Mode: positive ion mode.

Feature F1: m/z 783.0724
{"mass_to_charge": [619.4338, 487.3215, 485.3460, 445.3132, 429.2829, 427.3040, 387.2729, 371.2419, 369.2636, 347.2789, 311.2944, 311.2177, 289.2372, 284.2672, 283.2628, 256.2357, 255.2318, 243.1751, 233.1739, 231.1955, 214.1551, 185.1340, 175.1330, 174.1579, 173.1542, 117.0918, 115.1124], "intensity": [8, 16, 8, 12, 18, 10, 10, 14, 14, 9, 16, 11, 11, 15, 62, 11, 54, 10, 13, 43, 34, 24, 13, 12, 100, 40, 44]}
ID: By mass alone: 173.1542 C10H21O2+, 117.0918 C6H13O2+, 115.1124 C7H15O+. Eluted at 9.5 min.

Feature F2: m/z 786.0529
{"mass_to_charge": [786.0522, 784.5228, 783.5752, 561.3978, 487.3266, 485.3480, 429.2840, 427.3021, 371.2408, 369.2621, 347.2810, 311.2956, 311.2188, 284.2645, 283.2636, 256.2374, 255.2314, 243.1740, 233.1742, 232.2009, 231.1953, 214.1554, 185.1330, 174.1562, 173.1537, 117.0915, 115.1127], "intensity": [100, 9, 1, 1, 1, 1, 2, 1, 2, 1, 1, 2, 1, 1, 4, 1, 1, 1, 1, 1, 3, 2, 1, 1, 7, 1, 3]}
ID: By mass alone: 117.0915 C6H13O2+, 115.1127 C7H15O+. Eluted at 9.5 min.

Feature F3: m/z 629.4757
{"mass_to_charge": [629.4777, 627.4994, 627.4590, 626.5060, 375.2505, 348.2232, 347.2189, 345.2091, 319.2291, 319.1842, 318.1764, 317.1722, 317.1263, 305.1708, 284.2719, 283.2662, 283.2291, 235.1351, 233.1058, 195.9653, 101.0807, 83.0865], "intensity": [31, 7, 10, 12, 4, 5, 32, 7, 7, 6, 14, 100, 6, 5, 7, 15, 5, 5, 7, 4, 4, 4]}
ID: Tentative composition C37H66NaO6+. This ion alone may not settle the call. (p = 0.57). Eluted at 9.5 min.
Peak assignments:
83.0865 C6H11+
305.1708 C16H26NaO4+
317.1722 C17H26NaO4+
347.2189 C19H32NaO4+
375.2505 C21H36NaO4+
629.4777 C37H66NaO6+ precursor

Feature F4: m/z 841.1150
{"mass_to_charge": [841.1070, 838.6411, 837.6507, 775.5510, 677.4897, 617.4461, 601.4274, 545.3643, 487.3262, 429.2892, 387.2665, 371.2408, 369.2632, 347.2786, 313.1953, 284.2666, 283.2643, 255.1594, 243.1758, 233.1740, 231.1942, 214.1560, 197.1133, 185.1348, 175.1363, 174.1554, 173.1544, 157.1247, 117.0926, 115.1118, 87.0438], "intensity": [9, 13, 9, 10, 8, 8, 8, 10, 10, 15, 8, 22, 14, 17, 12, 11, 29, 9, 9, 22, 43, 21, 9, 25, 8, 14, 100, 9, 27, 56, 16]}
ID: By mass alone: 173.1544 C10H21O2+, 87.0438 C4H7O2+. Eluted at 9.8 min.

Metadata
Source: Homo sapiens
Instrument: maXis
Preparation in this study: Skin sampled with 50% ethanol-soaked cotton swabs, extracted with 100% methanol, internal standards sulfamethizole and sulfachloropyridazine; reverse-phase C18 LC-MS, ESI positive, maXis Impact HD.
Clinical group: transplant recipients, chronic illness
Extract: methanol 100%
Side: Right
Method: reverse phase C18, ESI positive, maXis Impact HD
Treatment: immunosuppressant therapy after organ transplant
Time: lab visit
Material: hand skin swab
Data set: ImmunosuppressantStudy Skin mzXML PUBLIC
